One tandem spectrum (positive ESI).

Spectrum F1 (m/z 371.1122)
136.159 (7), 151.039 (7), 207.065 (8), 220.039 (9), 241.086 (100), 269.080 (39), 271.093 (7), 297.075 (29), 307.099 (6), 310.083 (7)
Tentatively CC=C(C)c1c2c(c(C)c(O)c1C(=O)O)OC(=O)c1c(C)cc(O)cc1O2 (C20H18O7, [M+H]+). (p = 0.51). Retention 6.1 min.
Peak assignments: 151.039 = C8H7O3+ | 207.065 = C11H11O4+ | 241.086 = C15H13O3+ | 269.080 = C16H13O4+ | 297.075 = C17H13O5+ loss of C3H6O2
Possible structures for C20H18O7 [M+H]+ (probability): CC=C(C)c1c2c(c(C)c(O)c1C(=O)O)OC(=O)c1c(C)cc(O)cc1O2, p=51% | COC(=O)c1cc(-c2c(C)oc3c(C)c(OC(C)=O)ccc3c2=O)c(C)o1, p=10% | something else, p=39%

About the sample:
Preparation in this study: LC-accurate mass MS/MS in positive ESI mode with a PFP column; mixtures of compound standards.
Sample metadata: material: mixture of reference compounds (metabolites and exposome chemicals); run type: standard; method: positive ESI, PFP column
Study: 2022 CASMI Contest - Raw Data
